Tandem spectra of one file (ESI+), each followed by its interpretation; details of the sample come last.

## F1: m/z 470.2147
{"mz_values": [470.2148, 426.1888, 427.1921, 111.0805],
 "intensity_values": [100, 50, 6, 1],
 "ann": ["C24H33NNaO7+ precursor", "C22H29NNaO6+ (C2H4O lost)", "", ""]}
Annotation: C24H33NNaO7+; most likely C24H33NO7 as [M+Na]+. No structure assigned. Confidence 0.80. Retention time: 261 s.

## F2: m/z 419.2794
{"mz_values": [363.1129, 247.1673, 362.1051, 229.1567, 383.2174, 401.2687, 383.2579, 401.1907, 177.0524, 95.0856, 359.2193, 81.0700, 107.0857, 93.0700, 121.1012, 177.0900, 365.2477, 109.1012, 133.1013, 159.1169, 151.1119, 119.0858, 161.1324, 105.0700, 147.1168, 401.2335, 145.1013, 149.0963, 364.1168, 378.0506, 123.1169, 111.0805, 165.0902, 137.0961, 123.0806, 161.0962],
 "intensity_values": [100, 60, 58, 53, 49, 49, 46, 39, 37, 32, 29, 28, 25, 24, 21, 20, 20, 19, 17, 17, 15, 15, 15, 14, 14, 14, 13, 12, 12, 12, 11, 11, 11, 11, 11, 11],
 "ann": ["", "", "", "", "", "C25H37O4+ (H2O lost)", "C25H35O3+ (2 H2O lost)", "", "", "C7H11+", "", "C6H9+", "C8H11+", "C7H9+", "", "", "C25H33O2+ (3 H2O lost)", "C8H13+", "C10H13+", "C12H15+", "C10H15O+", "C9H11+", "C12H17+", "C8H9+", "C11H15+", "", "C11H13+", "C10H13O+", "", "", "C9H15+", "C7H11O+", "C10H13O2+", "C9H13O+", "C8H11O+", "C11H13O+"]}
Annotation: C25H39O5+; most likely C25H38O5 as [M+H]+. No structure assigned. Confidence 0.75. Retention time: 262 s.

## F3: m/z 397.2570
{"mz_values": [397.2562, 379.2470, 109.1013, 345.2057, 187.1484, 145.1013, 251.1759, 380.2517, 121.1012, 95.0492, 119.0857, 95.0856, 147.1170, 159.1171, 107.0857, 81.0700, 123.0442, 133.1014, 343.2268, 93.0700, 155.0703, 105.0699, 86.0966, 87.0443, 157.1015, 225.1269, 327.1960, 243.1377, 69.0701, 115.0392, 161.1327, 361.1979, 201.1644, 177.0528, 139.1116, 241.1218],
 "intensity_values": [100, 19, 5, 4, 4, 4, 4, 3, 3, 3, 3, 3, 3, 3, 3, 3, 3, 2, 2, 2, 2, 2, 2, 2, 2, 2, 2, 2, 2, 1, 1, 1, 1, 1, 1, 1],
 "ann": ["C20H38NaO6+ precursor", "C20H36NaO5+ (H2O lost)", "C8H13+", "", "C14H19+", "C11H13+", "", "", "", "C6H7O+", "C9H11+", "C7H11+", "C11H15+", "C12H15+", "C8H11+", "C6H9+", "C7H7O2+", "C10H13+", "", "C7H9+", "C8H11O3+", "C8H9+", "", "C4H7O2+", "C12H13+", "", "", "", "C5H9+", "C5H7O3+", "C12H17+", "", "C15H21+", "", "C9H15O+", ""]}
Annotation: C20H38NaO6+; most likely C20H38O6 as [M+Na]+. No structure assigned. This scan alone may not settle the call. Confidence 0.81. Retention time: 263 s.

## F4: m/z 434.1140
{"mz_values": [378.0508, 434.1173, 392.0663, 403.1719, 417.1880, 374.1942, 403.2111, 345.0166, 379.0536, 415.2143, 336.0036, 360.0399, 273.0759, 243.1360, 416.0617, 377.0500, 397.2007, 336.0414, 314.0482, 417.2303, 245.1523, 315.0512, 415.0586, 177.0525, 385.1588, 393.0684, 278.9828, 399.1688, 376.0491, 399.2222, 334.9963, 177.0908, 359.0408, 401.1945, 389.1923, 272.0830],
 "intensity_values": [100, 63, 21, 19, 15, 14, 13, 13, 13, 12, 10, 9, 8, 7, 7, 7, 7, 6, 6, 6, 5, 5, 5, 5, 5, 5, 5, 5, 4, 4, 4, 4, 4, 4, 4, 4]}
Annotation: Mass differences fit C3H6 to 392.0663, C4H8 to 378.0508. No formula scored well. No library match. Retention time: 264 s.

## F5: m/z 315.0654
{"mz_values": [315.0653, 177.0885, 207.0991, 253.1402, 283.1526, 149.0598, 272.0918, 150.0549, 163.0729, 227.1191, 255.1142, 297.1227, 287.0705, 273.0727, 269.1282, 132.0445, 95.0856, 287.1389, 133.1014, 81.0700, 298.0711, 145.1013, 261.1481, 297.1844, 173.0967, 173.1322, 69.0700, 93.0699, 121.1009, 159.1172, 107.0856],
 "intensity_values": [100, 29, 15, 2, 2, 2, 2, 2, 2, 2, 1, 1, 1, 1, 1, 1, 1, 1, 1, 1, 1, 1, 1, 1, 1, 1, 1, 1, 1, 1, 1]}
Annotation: Best ion formula, uncertain: C20H11O4+. This ion alone may not settle the call. Retention time: 265 s.

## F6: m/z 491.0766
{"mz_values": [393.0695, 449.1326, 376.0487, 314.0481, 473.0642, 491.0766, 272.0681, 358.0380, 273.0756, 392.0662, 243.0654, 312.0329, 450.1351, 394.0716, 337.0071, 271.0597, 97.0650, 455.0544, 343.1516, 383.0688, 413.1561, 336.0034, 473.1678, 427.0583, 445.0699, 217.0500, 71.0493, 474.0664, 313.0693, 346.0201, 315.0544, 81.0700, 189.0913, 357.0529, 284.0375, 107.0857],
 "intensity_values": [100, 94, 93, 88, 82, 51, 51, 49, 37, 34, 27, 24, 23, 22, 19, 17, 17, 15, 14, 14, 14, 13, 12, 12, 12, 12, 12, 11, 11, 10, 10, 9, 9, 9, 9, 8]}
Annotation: Small ions: 107.0857 C8H11+, 97.0650 C6H9O+, 81.0700 C6H9+, 71.0493 C4H7O+. No formula scored well. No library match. Retention time: 265 s.

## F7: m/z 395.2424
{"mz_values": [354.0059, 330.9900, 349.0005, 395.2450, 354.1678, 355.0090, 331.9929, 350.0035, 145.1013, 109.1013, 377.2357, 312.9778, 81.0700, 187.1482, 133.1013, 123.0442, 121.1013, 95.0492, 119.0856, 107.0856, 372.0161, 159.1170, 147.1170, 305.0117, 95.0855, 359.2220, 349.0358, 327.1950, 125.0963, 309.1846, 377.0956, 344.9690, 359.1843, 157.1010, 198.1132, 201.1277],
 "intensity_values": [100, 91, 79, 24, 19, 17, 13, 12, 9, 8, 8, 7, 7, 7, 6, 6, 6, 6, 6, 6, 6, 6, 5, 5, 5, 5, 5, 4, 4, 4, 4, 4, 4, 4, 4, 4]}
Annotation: Ion formula C22H35O6+; adduct and structure open. This scan alone may not settle the call. Much of the strong signal is not assigned to this ion. Retention time: 266 s.

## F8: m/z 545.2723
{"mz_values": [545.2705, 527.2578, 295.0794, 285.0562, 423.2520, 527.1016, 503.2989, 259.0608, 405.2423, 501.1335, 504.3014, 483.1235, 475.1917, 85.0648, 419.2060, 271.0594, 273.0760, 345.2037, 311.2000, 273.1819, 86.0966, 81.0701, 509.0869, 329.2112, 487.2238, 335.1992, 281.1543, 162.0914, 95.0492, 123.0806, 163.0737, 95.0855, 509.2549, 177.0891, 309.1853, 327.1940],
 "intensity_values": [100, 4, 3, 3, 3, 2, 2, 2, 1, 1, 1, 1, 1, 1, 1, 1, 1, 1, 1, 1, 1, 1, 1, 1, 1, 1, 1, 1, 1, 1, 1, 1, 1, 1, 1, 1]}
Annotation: Small ions: 123.0806 C8H11O+, 95.0855 C7H11+, 95.0492 C6H7O+, 86.0966 C5H12N+, 85.0648 C5H9O+, 81.0701 C6H9+. Often a marker: 86.0966 (leucine or isoleucine immonium); isomers are possible. No formula scored well. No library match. Retention time: 266 s.

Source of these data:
Species: Alternaria
Instrument: Q Exactive
Preparation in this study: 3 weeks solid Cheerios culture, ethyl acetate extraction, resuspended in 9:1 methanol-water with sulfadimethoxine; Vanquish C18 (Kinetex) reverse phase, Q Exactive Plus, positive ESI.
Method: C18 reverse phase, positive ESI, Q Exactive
Extract: ethyl acetate
Time: 3 weeks
Material: fungal culture extract
Title: Chemical and Genetic Fungal Diversity
Tags: LCMS, ALTERNARIA
